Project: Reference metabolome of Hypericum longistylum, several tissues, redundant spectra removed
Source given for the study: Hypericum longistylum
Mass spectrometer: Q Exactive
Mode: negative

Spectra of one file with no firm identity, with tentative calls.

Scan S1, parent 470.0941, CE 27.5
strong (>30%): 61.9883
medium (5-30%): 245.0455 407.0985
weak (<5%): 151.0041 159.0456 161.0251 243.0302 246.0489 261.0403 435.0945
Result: Formula candidates: C19H20NO13- 0.87; C20H24NO8S2- 0.09. Under C19H20NO13-: assigned ions: 261.0403 C13H9O6-, 245.0455 C13H9O5-.

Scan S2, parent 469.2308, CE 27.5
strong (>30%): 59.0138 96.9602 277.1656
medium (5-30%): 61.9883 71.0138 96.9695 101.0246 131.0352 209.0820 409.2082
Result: By mass alone: 131.0352 C5H7O4-, 101.0246 C4H5O3-, 71.0138 C3H3O2-, 59.0138 C2H3O2-.

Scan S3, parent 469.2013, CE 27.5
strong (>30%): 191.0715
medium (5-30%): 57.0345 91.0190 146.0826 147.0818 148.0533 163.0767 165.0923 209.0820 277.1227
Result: Formula candidates: C30H29O5- 0.72; C22H33N2O7S- 0.26. The first would be C30H30O5 as [M-H]-. Under C30H29O5-: peaks explained: 277.1227 C19H17O2-, 209.0820 C11H13O4-, 191.0715 C11H11O3-, 165.0923 C10H13O2-, 163.0767 C10H11O2-, 147.0818 C10H11O-, 57.0345 C3H5O-.

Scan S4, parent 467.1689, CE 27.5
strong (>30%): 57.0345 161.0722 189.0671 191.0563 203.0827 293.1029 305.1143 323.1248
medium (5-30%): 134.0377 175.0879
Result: Ion formula probably C21H27N2O10-.
Annotated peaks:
  57.0345 C3H5O-
  134.0377 C8H6O2-•
  161.0722 C9H9N2O-
  175.0879 C10H11N2O-
  189.0671 C10H9N2O2-
  191.0563 C7H11O6-
  203.0827 C11H11N2O2-
  293.1029 C15H17O6-
  305.1143 C15H17N2O5-
  323.1248 C15H19N2O6-

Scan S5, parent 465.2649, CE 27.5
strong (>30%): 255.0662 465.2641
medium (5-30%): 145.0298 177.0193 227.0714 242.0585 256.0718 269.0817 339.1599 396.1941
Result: Ion formula probably C29H37O5-.
Annotated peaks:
  145.0298 C9H5O2-
  177.0193 C9H5O4-
  227.0714 C14H11O3-
  242.0585 C14H10O4-•
  255.0662 C15H11O4-
  269.0817 C16H13O4-
  339.1599 C21H23O4-
  465.2641 precursor

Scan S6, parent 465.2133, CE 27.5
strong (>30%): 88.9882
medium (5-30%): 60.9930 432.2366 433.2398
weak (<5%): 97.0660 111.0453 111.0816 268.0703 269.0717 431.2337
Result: Ion formula probably C24H33O9-.
Annotated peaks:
  60.9930 CHO3-
  88.9882 C2HO4-
  111.0453 C6H7O2-

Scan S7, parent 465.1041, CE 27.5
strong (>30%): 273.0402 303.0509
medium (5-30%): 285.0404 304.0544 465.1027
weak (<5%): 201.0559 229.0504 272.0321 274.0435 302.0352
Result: Likely formula C21H22O12 ([M-H]-, ion C21H21O12-).
Annotated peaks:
  273.0402 C14H9O6-
  285.0404 C15H9O6-
  303.0509 C15H11O7-
  465.1027 precursor

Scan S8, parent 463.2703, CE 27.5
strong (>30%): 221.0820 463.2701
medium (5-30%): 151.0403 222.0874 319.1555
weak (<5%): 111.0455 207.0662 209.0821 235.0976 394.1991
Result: Ion formula probably C26H39O7-.
Annotated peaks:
  151.0403 C8H7O3-
  207.0662 C11H11O4-
  209.0821 C11H13O4-
  221.0820 C12H13O4-
  319.1555 C18H23O5-
  463.2701 precursor

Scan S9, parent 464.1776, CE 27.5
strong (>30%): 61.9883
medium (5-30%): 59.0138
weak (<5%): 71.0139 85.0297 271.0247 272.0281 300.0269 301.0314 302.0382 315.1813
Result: By mass alone: 59.0138 C2H3O2-.

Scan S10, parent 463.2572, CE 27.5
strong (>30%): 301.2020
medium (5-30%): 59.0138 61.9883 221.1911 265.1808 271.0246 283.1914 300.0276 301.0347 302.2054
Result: By mass alone: 59.0138 C2H3O2-.

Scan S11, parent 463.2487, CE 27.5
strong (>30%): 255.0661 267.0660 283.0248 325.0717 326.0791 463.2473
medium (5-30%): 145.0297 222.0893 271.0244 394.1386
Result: Likely formula C29H36O5 ([M-H]-, ion C29H35O5-).
Chance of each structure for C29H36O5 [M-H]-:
  schweinfurthin G, CC(C)=CCc1c(O)cc(C=Cc2cc(O)c3c(c2)CC2C(C)(CCC(O)C2(C)C)O3)cc1O (0.15)
  CC(C)=CCCC(C)=CCc1cc(C=Cc2cc(O)c3c(c2)OC(C)(C)C(O)C3)cc(O)c1O (0.09)
  something else (0.76)
Annotated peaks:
  145.0297 C9H5O2-
  222.0893 C12H14O4-•
  255.0661 C15H11O4-
  267.0660 C16H11O4-
  463.2473 precursor

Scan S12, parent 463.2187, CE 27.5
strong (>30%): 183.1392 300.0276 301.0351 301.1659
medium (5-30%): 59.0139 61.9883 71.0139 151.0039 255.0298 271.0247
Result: Neutral losses: C6H10O5 to 301.1659. By mass alone: 71.0139 C3H3O2-, 59.0139 C2H3O2-.

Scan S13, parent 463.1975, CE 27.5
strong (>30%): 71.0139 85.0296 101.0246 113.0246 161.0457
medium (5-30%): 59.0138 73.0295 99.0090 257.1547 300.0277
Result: Likely formula C24H32O9 ([M-H]-, ion C24H31O9-).
Annotated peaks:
  59.0138 C2H3O2-
  71.0139 C3H3O2-
  73.0295 C3H5O2-
  85.0296 C4H5O2-
  99.0090 C4H3O3-
  101.0246 C4H5O3-
  113.0246 C5H5O3-
  161.0457 C6H9O5-
  257.1547 C17H21O2-

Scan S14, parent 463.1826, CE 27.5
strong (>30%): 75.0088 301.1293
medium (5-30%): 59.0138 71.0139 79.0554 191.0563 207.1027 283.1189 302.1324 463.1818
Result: Neutral losses: C6H10O5 to 301.1293. By mass alone: 79.0554 C6H7-, 75.0088 C2H3O3-, 71.0139 C3H3O2-, 59.0138 C2H3O2-.

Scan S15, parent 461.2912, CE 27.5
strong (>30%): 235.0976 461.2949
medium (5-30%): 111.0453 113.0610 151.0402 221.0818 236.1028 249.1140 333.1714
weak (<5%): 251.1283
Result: By mass alone: 113.0610 C6H9O2-, 111.0453 C6H7O2-.

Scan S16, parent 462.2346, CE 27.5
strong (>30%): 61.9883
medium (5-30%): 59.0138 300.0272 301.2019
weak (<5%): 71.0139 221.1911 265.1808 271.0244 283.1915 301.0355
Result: Formula candidates: C21H36NO10- 0.87. Under C21H36NO10-: fragments: 301.2019 C16H29O5-, 221.1911 C15H25O-, 59.0138 C2H3O2-.

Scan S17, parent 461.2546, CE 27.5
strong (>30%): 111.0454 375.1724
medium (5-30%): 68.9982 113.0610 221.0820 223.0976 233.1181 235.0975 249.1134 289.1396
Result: Ion formula probably C26H37O7-.
Annotated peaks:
  68.9982 C3HO2-
  111.0454 C6H7O2-
  113.0610 C6H9O2-
  221.0820 C12H13O4-
  223.0976 C12H15O4-
  233.1181 C14H17O3-
  235.0975 C13H15O4-
  249.1134 C14H17O4-

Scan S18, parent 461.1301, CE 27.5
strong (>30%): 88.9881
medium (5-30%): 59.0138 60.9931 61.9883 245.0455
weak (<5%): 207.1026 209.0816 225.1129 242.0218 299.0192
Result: Ion formula probably C19H25O13-.
Annotated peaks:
  59.0138 C2H3O2-
  60.9931 CHO3-
  88.9881 C2HO4-
  207.1026 C12H15O3-
  245.0455 C13H9O5-

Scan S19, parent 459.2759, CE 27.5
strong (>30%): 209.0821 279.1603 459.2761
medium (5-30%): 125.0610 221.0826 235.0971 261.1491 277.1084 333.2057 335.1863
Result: Formula candidates: C27H39O6- 0.89. The first would be C27H40O6 as [M-H]-. Under C27H39O6-: assigned ions: 335.1863 C19H27O5-, 279.1603 C16H23O4-, 277.1084 C15H17O5-, 261.1491 C16H21O3-, 235.0971 C13H15O4-, 221.0826 C12H13O4-, 209.0821 C11H13O4-, 125.0610 C7H9O2-.

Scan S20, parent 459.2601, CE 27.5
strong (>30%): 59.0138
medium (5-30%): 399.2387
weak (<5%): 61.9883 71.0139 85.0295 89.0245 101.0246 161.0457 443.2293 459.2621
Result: Likely formula C23H40O9 ([M-H]-, ion C23H39O9-).
Annotated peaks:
  59.0138 C2H3O2-
  71.0139 C3H3O2-
  399.2387 C21H35O7- loss of C2H4O2
  459.2621 precursor

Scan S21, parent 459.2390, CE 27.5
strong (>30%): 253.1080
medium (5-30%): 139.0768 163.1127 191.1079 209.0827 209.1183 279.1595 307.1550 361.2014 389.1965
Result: Likely formula C26H36O7 ([M-H]-, ion C26H35O7-).
Annotated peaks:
  139.0768 C8H11O2-
  163.1127 C11H15O-
  191.1079 C12H15O2-
  209.0827 C11H13O4-
  209.1183 C12H17O3-
  253.1080 C13H17O5-
  279.1595 C16H23O4-
  307.1550 C17H23O5-
  361.2014 C21H29O5- loss of C5H6O2
  389.1965 C22H29O6- loss of C4H6O

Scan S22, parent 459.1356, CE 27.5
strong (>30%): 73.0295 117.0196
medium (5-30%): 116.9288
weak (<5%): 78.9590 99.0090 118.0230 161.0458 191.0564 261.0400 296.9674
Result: Ion formula probably C16H27O15-.
Annotated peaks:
  73.0295 C3H5O2-
  99.0090 C4H3O3-
  117.0196 C4H5O4-

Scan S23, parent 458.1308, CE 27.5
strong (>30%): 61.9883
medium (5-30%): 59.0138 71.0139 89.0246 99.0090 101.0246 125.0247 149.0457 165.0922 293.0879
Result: Formula candidates: C19H24NO12- 0.84. Under C19H24NO12-: assigned ions: 293.0879 C11H17O9-, 165.0922 C10H13O2-, 149.0457 C5H9O5-, 125.0247 C6H5O3-, 101.0246 C4H5O3-, 99.0090 C4H3O3-, 89.0246 C3H5O3-, 71.0139 C3H3O2-, 59.0138 C2H3O2-.

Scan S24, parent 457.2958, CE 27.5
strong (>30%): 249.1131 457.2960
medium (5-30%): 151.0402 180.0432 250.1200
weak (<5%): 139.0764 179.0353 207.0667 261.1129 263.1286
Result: Ion formula probably C28H41O5-.
Annotated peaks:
  139.0764 C8H11O2-
  151.0402 C8H7O3-
  249.1131 C14H17O4-
  261.1129 C15H17O4-
  263.1286 C15H19O4-
  457.2960 precursor

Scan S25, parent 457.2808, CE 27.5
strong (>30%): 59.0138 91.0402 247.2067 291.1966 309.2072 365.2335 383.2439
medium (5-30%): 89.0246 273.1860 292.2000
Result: Ion formula probably C24H41O8-.
Annotated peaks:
  59.0138 C2H3O2-
  89.0246 C3H5O3-
  91.0402 C3H7O3-
  247.2067 C17H27O-
  291.1966 C18H27O3-
  309.2072 C18H29O4-
  365.2335 C21H33O5- loss of C3H8O3
  383.2439 C21H35O6- loss of C3H6O2

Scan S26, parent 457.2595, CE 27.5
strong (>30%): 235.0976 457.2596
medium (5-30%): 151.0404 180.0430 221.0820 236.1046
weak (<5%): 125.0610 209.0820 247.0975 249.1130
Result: Ion formula probably C27H37O6-.
Annotated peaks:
  125.0610 C7H9O2-
  151.0404 C8H7O3-
  180.0430 C9H8O4-•
  209.0820 C11H13O4-
  221.0820 C12H13O4-
  235.0976 C13H15O4-
  247.0975 C14H15O4-
  249.1130 C14H17O4-
  457.2596 precursor

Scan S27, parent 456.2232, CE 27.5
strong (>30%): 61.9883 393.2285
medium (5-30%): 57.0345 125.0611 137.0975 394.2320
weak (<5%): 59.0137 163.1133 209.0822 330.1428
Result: Formula candidates: C22H34NO9- 0.85. Under C22H34NO9-: assigned ions: 209.0822 C11H13O4-, 163.1133 C11H15O-, 137.0975 C9H13O-, 125.0611 C7H9O2-, 57.0345 C3H5O-.

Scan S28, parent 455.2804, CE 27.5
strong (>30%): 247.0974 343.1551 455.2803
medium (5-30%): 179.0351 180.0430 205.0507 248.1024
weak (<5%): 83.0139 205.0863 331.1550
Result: Ion formula probably C28H39O5-.
Annotated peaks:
  83.0139 C4H3O2-
  179.0351 C9H7O4-
  180.0430 C9H8O4-•
  205.0507 C11H9O4-
  205.0863 C12H13O3-
  247.0974 C14H15O4-
  331.1550 C19H23O5-
  343.1551 C20H23O5-
  455.2803 precursor

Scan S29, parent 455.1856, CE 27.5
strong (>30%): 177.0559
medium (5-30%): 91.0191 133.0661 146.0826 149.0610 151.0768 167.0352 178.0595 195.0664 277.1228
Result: Formula candidates: C21H31N2O7S- 0.72. The first would be C21H32N2O7S as [M-H]-. Under C21H31N2O7S-: assigned ions: 195.0664 C10H11O4-, 177.0559 C10H9O3-, 167.0352 C8H7O4-, 151.0768 C9H11O2-, 149.0610 C9H9O2-, 146.0826 C6H12NO3-, 133.0661 C9H9O-.

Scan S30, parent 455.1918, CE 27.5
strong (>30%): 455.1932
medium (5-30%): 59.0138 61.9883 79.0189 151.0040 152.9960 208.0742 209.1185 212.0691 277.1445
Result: Ion formula probably C22H31O10-.
Annotated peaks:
  59.0138 C2H3O2-
  79.0189 C5H3O-
  208.0742 C11H12O4-•
  209.1185 C12H17O3-
  212.0691 C10H12O5-•
  277.1445 C16H21O4-
  455.1932 precursor
